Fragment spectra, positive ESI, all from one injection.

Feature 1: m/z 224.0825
125.0159 100 C7H6Cl+ (C5H9NO lost)
127.0110 29
207.0555 23 C12H12ClO+ (NH3 lost)
154.0771 23
179.0596 15
163.0338 14
141.0030 11
189.0447 10
165.0115 9 C9H6ClO+ (C3H9N lost)
128.0645 9
151.0347 9
162.0571 9
115.0537 7 C9H7+ (C3H8ClNO lost)
208.0561 7
153.0698 7
125.0747 7
113.0138 6
181.0617 6
129.0682 6
180.0653 6
150.0880 6
143.0755 6
206.0744 6 C12H13ClN+ (H2O lost)
144.1033 5
147.0308 5
209.0505 5
164.0767 5
126.9891 5
Call: Tentative composition C12H15ClNO+. Class: Benzene and substituted derivatives. A better scan would help confirm this. RT 1.9 min.

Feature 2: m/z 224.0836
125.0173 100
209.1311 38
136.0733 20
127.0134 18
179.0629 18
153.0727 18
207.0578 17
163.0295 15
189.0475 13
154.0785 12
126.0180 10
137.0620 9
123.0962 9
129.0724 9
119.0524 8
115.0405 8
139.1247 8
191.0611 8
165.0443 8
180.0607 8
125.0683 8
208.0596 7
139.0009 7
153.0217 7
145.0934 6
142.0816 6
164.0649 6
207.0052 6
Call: Tentative composition C12H15ClNO+. Some main peaks are unassigned, so the spectrum may be mixed. RT 0.8 min.

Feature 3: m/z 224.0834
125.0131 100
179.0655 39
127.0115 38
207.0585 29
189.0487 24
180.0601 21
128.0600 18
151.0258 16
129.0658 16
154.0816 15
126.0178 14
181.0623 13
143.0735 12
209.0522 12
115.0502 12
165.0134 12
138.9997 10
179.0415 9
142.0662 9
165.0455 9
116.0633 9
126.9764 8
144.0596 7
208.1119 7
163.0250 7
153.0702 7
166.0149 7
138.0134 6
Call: Ion formula C12H15ClNO+; adduct and structure open. A better scan would help confirm this. Some main peaks are unassigned, so the spectrum may be mixed. RT 0.1 min.

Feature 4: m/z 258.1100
184.0757 100
125.0001 62 C2H6O4P+ (C6H15NO2 lost)
104.1077 57 C5H14NO+ (C3H7O5P lost)
98.9839 9 H4O4P+ (C8H17NO2 lost)
258.1119 8 C8H21NO6P+ (precursor)
143.0119 7
137.0532 6
166.0659 6
185.0762 6
114.0655 5
105.1048 5
112.0906 4
127.0856 4
124.9688 4
137.0373 3
145.1066 3
198.9726 3
197.0943 3
95.0612 3
106.1022 3
146.0908 3
116.9972 3
152.0444 3
181.0899 3
182.0904 3
124.9452 3
178.0836 3
130.0879 3
Call: Ion formula C8H21NO6P+; adduct and structure open. A better scan would help confirm this. RT 0.4 min.

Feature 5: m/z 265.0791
120.0810 100 C8H10N+ (C2H4NNaO5 lost)
136.0618 36 C4H10NO4+ (C6H4NNaO lost)
166.0862 23 C9H12NO2+ (CH2NNaO3 lost)
137.0460 14
100.0757 10 C5H10NO+ (C5H4NNaO4 lost)
137.1109 9
152.0491 8
139.1255 7
118.0844 7
134.0315 7
176.0769 7
140.0578 6
107.0498 6 C7H7O+ (C3H7N2NaO4 lost)
98.1003 5
121.0790 4
200.0986 4
204.0686 4
103.0565 4
131.0555 4
190.0605 4
245.0603 3
120.0354 3
147.0986 3
216.0510 3
166.0413 3
152.9096 3
223.1888 3
134.0589 3
Call: Tentative composition C10H14N2NaO5+. Another ion of the same compound would help confirm this. RT 0.5 min.

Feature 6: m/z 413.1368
136.0626 100 C5H6N5+
162.0414 50 C6H4N5O+
184.0752 22 C12H10NO+
281.0933 19
163.0390 8 C9H7O3+
138.0861 7
137.0642 7
162.0076 7
154.0879 6
282.1016 6
177.0889 6 C7H9N6+
182.1260 5
121.0312 5
206.0799 5
273.0755 5
411.1522 5
197.1283 5 C10H17N2O2+
296.1122 5
251.1089 5 C6H15N6O5+ (C9H6O3 lost)
243.0142 5 C9H7O8+ (C6H14N6 lost)
186.0492 5
194.0442 5 C9H8NO4+
113.0641 4
283.0947 4
361.1050 4
294.0904 4
199.1290 4 C7H15N6O+
307.1263 4
Call: [M+H]+ of C15H20N6O8; best candidate, uncertain: N6-Threonylcarbamoyladenosine, CC(O)C(NC(=O)Nc1ncnc2c1ncn2C1OC(CO)C(O)C1O)C(=O)O. RT 2.3 min.
Possible structures for C15H20N6O8 [M+H]+ (probability): N6-Threonylcarbamoyladenosine, CC(O)C(NC(=O)Nc1ncnc2c1ncn2C1OC(CO)C(O)C1O)C(=O)O, p=0.53; other, p=0.47

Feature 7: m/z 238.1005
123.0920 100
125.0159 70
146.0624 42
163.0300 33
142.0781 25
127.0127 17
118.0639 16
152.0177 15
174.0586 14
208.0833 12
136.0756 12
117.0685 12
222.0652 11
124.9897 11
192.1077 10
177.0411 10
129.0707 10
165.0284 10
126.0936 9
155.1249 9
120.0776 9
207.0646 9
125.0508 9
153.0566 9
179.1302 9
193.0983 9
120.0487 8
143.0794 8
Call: Tentative composition C13H17ClNO+. A better scan would help confirm this. RT 2.2 min.

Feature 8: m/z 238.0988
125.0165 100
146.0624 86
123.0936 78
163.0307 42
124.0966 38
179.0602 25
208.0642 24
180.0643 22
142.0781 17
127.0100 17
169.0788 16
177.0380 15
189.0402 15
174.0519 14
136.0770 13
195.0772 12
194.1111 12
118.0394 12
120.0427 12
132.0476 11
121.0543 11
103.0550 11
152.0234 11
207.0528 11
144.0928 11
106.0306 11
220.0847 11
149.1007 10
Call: [M+H]+ of C13H16ClNO; best candidate, uncertain: Ketamine, CNC1(c2ccccc2Cl)CCCCC1=O. RT 2.2 min.

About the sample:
Source given for the study: animalia
MS platform: maXis
Preparation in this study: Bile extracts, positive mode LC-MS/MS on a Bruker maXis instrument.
Method: positive mode LC-MS/MS, maXis
Material: bile
Title: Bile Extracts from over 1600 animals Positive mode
Tags: Bile Acids, Animals, Bile Salts
